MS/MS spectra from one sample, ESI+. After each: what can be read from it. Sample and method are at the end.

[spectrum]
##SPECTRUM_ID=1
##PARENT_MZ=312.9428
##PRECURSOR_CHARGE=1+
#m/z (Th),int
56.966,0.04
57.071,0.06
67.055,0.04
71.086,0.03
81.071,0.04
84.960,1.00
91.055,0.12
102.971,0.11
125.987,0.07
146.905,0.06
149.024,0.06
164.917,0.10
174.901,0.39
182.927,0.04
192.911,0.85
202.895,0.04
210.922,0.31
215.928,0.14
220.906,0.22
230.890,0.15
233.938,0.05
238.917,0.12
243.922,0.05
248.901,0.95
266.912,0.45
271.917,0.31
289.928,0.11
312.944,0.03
Likely inorganic or metal-containing ion. (p = 0.80). Observed at 363 s.

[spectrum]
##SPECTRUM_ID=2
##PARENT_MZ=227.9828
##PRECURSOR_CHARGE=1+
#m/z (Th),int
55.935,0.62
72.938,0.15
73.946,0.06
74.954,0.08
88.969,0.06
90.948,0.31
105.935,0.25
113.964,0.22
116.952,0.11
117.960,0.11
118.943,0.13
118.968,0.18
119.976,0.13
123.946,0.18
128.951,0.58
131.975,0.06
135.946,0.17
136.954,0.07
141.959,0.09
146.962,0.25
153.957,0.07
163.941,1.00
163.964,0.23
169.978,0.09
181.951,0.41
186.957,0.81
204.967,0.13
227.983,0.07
Likely inorganic or metal-containing ion. (p = 0.80). Observed at 371 s.

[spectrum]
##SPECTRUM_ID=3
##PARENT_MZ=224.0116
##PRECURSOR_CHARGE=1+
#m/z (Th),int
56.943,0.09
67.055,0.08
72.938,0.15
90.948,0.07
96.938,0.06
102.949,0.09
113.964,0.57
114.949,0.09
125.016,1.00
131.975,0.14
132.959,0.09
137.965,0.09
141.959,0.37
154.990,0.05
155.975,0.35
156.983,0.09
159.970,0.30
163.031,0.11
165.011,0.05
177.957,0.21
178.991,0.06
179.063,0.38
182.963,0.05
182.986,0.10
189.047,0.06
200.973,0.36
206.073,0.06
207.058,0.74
Likely inorganic or metal-containing ion. (p = 0.80). Observed at 372 s.

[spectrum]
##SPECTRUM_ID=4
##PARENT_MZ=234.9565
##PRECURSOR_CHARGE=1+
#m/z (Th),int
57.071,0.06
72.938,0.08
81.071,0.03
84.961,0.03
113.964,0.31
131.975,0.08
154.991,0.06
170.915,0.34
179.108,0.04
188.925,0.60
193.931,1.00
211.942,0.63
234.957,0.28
Likely inorganic or metal-containing ion. (p = 0.80). Observed at 366 s.

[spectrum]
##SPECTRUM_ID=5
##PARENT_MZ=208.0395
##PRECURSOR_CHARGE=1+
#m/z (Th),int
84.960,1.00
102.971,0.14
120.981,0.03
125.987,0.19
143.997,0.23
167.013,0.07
Reads as calcium adduct ion (CaC7H10N3O2+). (p = 0.80). Observed at 366 s.

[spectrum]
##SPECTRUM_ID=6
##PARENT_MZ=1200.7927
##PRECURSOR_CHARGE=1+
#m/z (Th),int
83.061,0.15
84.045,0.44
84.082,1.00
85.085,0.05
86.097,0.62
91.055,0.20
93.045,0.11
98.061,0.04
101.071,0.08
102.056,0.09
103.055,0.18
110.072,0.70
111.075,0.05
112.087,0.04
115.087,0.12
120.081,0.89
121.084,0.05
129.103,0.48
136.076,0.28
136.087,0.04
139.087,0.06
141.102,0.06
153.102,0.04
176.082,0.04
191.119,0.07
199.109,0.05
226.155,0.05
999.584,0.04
Low-mass fragments fit 136.076 C8H10NO+, 120.081 C8H10N+, 115.087 C5H11N2O+, 110.072 C5H8N3+, 103.055 C8H7+, 102.056 C4H8NO2+, 101.071 C4H9N2O+, 93.045 C5H5N2+, 91.055 C7H7+, 86.097 C5H12N+, 84.082 C5H10N+, 84.045 C4H6NO+, 83.061 C4H7N2+. Possible markers: 136.076 (tyrosine immonium), 120.081 (phenylalanine immonium), 110.072 (histidine immonium). Observed at 363 s.

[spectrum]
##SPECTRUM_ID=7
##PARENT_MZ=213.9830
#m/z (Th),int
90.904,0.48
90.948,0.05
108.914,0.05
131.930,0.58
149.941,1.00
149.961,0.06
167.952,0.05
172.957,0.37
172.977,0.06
Likely inorganic or metal-containing ion. (p = 0.80). Observed at 364 s.

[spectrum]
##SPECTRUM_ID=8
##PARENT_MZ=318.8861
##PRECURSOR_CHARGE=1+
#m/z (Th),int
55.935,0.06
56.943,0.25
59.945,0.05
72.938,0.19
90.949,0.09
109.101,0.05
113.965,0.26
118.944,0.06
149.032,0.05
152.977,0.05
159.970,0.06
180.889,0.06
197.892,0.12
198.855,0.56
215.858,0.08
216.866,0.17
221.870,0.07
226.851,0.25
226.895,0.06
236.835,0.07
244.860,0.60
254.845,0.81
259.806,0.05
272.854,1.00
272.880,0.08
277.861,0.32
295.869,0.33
Likely inorganic or metal-containing ion. (p = 0.80). Observed at 369 s.

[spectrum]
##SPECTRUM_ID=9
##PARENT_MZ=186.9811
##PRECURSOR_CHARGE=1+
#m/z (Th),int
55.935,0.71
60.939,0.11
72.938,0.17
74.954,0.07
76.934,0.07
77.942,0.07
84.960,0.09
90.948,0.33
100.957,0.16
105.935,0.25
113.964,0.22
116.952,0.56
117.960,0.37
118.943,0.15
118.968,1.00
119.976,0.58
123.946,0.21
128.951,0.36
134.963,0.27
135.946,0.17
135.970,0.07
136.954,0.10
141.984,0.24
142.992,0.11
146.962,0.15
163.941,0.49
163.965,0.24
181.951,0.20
Likely inorganic or metal-containing ion. (p = 0.80). Observed at 370 s.

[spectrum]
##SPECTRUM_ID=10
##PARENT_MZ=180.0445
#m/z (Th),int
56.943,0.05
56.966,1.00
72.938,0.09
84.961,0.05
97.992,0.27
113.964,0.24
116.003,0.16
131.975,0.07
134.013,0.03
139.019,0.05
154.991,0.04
Reads as calcium adduct ion (CaC6H10N3O+). (p = 0.77). Observed at 363 s.

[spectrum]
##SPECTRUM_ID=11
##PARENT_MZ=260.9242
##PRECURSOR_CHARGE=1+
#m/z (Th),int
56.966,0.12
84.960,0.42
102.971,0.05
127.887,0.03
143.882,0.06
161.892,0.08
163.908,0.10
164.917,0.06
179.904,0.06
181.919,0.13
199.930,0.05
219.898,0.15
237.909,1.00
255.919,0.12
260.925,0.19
Likely inorganic or metal-containing ion. (p = 0.80). Observed at 371 s.

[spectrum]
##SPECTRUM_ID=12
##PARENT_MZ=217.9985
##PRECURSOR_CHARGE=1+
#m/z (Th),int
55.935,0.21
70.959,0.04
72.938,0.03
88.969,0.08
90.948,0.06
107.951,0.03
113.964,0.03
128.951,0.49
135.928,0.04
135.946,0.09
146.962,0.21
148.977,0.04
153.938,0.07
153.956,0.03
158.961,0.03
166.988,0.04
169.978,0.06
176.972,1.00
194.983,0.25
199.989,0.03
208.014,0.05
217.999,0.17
Likely inorganic or metal-containing ion. (p = 0.80). Observed at 366 s.

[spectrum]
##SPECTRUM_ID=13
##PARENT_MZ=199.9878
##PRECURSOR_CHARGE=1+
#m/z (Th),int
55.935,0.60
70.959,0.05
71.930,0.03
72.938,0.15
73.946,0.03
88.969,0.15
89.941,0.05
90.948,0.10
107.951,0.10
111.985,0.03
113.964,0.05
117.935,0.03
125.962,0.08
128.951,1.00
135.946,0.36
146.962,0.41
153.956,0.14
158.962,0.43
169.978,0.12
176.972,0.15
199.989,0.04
Likely inorganic or metal-containing ion. (p = 0.80). Observed at 363 s.

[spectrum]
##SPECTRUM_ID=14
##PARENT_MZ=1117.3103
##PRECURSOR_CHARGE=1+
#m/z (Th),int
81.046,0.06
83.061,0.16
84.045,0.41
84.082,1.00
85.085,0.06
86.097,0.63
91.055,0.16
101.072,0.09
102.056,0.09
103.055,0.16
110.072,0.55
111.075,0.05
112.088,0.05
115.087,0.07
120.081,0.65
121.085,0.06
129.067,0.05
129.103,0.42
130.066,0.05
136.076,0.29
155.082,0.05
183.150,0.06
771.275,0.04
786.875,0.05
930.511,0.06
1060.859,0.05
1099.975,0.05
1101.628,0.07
Low-mass fragments fit 130.066 C9H8N+, 120.081 C8H10N+, 115.087 C5H11N2O+, 110.072 C5H8N3+, 103.055 C8H7+, 102.056 C4H8NO2+, 101.072 C4H9N2O+, 91.055 C7H7+, 86.097 C5H12N+, 84.082 C5H10N+, 84.045 C4H6NO+, 83.061 C4H7N2+, 81.046 C4H5N2+. Possible markers: 120.081 (phenylalanine immonium), 110.072 (histidine immonium), 91.055 (benzyl or tropylium). Observed at 362 s.

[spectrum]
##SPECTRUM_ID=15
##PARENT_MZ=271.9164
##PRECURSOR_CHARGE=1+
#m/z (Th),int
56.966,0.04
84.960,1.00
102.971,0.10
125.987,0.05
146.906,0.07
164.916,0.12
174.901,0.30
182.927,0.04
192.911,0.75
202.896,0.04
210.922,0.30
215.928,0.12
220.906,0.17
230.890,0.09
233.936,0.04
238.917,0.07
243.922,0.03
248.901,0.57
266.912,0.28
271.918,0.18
Likely inorganic or metal-containing ion. (p = 0.80). Observed at 366 s.

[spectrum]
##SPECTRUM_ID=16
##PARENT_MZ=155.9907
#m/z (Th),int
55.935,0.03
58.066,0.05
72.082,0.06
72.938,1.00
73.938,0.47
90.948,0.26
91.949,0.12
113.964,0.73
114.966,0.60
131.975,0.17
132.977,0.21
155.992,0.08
Likely inorganic or metal-containing ion. (p = 0.80). Observed at 372 s.

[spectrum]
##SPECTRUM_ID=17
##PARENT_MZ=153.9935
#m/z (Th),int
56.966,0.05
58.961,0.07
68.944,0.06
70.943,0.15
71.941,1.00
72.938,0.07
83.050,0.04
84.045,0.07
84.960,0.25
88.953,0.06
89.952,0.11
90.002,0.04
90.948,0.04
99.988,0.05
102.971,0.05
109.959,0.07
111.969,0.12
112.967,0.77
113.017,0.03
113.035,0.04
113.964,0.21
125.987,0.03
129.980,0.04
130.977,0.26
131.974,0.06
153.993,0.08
Likely inorganic or metal-containing ion. (p = 0.80). Observed at 372 s.

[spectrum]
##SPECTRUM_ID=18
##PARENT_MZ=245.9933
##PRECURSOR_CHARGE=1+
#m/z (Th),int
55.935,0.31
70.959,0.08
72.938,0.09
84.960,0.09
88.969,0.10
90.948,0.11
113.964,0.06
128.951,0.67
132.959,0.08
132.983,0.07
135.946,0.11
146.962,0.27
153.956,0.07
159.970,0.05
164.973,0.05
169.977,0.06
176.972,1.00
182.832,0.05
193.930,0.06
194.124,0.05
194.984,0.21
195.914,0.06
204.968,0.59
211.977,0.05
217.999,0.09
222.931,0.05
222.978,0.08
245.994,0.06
Likely inorganic or metal-containing ion. (p = 0.80). Observed at 367 s.

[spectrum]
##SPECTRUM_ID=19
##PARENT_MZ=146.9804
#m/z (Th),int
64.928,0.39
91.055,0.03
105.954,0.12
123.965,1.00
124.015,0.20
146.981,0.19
Likely inorganic or metal-containing ion. This scan alone may not settle the call. (p = 0.78). Observed at 370 s.

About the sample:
Organism: Mus musculus
Acquired on: Q Exactive Plus
Preparation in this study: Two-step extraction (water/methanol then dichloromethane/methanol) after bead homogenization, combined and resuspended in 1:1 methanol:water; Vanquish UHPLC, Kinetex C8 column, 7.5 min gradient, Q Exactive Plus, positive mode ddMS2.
This injection: material: lung tissue; treatment: influenza A virus infection; method: C8 reverse phase, positive polarity, ddMS2, Q Exactive Plus; health: influenza; extract: methanol-water then dichloromethane-methanol
Dataset: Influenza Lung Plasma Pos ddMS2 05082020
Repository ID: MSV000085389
